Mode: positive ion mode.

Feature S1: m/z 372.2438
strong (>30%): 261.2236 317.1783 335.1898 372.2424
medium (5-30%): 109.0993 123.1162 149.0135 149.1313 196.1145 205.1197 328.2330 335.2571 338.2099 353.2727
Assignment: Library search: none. No confident formula. Elutes at 496 s.

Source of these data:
Organism: Mus musculus
Acquired on: maXis
Treatment: poly I:C, Streptococcus
Material: small intestine
Study: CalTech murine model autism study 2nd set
